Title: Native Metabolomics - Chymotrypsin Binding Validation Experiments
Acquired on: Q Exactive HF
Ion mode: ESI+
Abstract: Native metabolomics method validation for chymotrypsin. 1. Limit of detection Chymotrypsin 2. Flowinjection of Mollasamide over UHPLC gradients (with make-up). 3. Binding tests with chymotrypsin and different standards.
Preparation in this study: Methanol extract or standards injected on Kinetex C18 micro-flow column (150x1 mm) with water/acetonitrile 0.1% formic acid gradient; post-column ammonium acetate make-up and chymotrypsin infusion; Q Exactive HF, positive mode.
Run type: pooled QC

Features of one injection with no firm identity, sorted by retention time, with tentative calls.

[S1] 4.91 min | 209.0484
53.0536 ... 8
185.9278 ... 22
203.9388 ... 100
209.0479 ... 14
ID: Reads as inorganic or metal-containing ion. This scan alone may not settle the call. Confidence 0.78.

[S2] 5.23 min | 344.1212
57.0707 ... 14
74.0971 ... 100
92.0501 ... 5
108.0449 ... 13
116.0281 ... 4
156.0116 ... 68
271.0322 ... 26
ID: Small ions: 108.0449 C6H6NO+, 74.0971 C4H12N+, 57.0707 C4H9+. No formula scored well. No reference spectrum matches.

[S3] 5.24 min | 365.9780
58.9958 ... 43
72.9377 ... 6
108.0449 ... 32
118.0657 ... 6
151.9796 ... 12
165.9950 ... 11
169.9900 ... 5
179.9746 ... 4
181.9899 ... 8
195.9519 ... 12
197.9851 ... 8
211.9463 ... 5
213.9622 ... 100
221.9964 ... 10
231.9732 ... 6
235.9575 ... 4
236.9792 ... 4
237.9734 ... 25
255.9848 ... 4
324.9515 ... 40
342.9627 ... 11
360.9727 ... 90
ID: Reads as inorganic or metal-containing ion. Confidence 0.80.

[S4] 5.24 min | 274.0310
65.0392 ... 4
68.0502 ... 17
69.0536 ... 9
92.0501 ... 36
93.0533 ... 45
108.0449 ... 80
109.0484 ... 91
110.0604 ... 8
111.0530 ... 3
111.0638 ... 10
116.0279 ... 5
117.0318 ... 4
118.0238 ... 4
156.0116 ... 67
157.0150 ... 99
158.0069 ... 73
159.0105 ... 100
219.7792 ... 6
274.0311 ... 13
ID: Small ions: 108.0449 C6H6NO+, 92.0501 C6H6N+, 68.0502 C4H6N+. No formula scored well. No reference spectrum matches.

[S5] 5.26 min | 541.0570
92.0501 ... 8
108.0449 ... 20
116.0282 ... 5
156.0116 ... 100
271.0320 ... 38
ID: Small ions: 108.0449 C6H6NO+, 92.0501 C6H6N+. No formula scored well. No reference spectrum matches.

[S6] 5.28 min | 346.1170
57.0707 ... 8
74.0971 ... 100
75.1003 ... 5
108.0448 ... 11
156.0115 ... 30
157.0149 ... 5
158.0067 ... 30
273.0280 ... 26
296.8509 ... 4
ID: Small ions: 108.0448 C6H6NO+, 74.0971 C4H12N+, 57.0707 C4H9+. Candidate ion formulas, none certain: C11H24NO9S+ (score 0.18, explains 72%). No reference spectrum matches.

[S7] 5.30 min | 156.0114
65.0393 ... 30 C5H5+
68.0502 ... 20 C4H6N+
70.9586 ... 28
72.9378 ... 13
79.0184 ... 3
80.0501 ... 3
88.9690 ... 10 C2HO2S+
90.9483 ... 6
92.0501 ... 87 C6H6N+
96.0447 ... 4 C5H6NO+
100.1126 ... 4
108.0449 ... 98 C6H6NO+
110.0604 ... 31
110.0715 ... 25
111.9849 ... 23 C4H2NOS+
113.9641 ... 5 C3NO2S+
114.9660 ... 3
129.9954 ... 12 C4H4NO2S+
131.9743 ... 3
132.9586 ... 48
150.9690 ... 100
156.0110 ... 5 C6H6NO2S+ (precursor)
ID: The ion is C6H6NO2S+. Likely class: Benzene and substituted derivatives. Confidence 1.00.

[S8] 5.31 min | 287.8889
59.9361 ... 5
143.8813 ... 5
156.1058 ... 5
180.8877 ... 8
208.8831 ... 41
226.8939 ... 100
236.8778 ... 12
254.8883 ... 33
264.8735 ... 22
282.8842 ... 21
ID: Reads as inorganic or metal-containing ion. Confidence 0.80.

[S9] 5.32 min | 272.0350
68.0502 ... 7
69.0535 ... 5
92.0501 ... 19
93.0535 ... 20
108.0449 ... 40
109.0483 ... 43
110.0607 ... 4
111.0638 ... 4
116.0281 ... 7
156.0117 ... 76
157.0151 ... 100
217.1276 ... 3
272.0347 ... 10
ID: [M+H]+ of C9H10N4O2S2, probably sulfamethizole, Cc1nnc(NS(=O)(=O)c2ccc(N)cc2)s1. Likely class: Benzene and substituted derivatives. What was isolated is the M+1 isotope of that ion. Confidence 0.77.

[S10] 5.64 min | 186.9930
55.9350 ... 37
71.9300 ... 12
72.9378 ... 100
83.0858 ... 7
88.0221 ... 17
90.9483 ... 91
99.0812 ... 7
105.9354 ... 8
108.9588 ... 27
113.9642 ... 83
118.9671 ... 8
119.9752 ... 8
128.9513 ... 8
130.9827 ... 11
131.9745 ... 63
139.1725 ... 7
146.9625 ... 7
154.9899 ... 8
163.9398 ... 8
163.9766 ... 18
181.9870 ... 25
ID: Reads as inorganic or metal-containing ion. Confidence 0.80.

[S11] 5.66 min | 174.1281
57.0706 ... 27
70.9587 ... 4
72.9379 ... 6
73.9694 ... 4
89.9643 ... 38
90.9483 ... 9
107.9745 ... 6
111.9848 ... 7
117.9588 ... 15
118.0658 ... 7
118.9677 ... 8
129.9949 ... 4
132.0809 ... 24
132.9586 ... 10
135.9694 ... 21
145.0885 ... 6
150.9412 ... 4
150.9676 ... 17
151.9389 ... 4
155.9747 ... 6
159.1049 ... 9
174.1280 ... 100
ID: The ion is C12H16N+.

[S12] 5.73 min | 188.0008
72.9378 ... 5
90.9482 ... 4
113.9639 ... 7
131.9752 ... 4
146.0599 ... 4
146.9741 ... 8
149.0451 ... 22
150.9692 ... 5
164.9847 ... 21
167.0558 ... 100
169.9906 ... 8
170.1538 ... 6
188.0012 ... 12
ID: Reads as siloxane background ion. Confidence 0.95.

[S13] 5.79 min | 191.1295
57.0707 ... 8 C4H9+
69.0455 ... 8 C3H5N2+
81.0454 ... 23 C4H5N2+
89.9011 ... 4
90.9484 ... 6
105.9634 ... 12
123.0920 ... 100 C7H11N2+
139.9825 ... 9
167.9776 ... 10
184.9003 ... 5
191.1289 ... 78 C10H15N4+ (precursor)
ID: [M+H]+ of C10H14N4; best candidate, uncertain: 1-(4-imidazol-1-ylbutyl)imidazole, c1cn(CCCCn2ccnc2)cn1. Likely class: Azoles. Confidence 0.66.
Structure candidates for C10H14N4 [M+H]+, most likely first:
- 1-(4-imidazol-1-ylbutyl)imidazole, c1cn(CCCCn2ccnc2)cn1, p=0.66
- 2-[4-(1H-imidazol-2-yl)butyl]-1H-imidazole, c1c[nH]c(CCCCc2ncc[nH]2)n1, p=0.06
- none of these, p=0.28

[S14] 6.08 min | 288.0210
68.0502 ... 10 C4H6N+
69.0535 ... 5
92.0501 ... 23 C6H6N+
93.0533 ... 25
108.0449 ... 50 C6H6NO+
109.0483 ... 51
110.0604 ... 4 C6H8NO+
111.0640 ... 4
132.0139 ... 5
156.0116 ... 84 C6H6NO2S+
157.0150 ... 100
158.0070 ... 11
159.0103 ... 12 C4H5N3O2S+•
226.8942 ... 6
288.0210 ... 10 C10H11ClN3O3S+ (precursor)
ID: The ion is C10H11ClN3O3S+. Confidence 0.94.

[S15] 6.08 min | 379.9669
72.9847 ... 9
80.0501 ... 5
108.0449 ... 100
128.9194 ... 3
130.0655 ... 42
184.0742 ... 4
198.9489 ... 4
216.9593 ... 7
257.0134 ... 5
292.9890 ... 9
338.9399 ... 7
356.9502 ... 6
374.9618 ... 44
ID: Small ions: 130.0655 C9H8N+, 108.0449 C6H6NO+. Commonly read as 130.0655 (indole methylene), though other structures fit. No formula scored well. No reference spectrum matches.

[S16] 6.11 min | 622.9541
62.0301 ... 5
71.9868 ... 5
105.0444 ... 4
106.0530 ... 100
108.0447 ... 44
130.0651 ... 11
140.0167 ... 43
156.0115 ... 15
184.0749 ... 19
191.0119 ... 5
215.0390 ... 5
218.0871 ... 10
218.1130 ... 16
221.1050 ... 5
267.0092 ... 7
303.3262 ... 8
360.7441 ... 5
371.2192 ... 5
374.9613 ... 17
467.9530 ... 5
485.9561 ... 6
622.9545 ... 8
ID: Small ions: 130.0651 C9H8N+, 108.0447 C6H6NO+. No formula scored well. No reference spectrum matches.

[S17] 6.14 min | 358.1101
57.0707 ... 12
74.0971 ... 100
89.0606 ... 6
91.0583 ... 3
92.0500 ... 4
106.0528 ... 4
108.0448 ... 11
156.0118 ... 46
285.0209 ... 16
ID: Small ions: 108.0448 C6H6NO+, 89.0606 C4H9O2+, 74.0971 C4H12N+, 57.0707 C4H9+. No formula scored well. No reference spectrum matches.

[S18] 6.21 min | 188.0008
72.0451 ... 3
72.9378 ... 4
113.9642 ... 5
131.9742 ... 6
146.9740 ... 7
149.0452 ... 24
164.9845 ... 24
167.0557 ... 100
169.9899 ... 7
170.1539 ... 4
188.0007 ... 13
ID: Reads as siloxane background ion. Confidence 0.95.

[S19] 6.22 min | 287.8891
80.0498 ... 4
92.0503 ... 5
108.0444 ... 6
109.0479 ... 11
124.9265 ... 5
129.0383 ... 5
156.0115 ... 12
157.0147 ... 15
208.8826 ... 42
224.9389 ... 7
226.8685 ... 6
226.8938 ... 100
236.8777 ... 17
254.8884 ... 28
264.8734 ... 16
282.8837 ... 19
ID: Reads as inorganic or metal-containing ion. Confidence 0.80.

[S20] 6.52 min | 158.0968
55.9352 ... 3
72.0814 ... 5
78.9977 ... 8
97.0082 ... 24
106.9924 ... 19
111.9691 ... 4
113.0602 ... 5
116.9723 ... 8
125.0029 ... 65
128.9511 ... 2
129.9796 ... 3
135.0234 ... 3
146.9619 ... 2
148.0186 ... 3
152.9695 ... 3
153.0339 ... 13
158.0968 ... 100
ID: No formula scored well. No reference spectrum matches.

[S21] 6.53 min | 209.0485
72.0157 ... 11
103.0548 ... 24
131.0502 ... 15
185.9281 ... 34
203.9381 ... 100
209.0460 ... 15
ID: Reads as inorganic or metal-containing ion. This scan alone may not settle the call. Confidence 0.78.

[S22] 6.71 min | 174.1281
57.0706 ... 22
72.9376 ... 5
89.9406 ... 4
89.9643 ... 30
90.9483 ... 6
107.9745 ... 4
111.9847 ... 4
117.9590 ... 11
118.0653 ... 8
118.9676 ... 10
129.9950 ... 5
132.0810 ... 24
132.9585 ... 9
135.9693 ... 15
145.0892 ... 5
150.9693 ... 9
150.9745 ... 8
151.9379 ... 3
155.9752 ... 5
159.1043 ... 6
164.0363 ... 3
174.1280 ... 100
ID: The ion is C12H16N+.
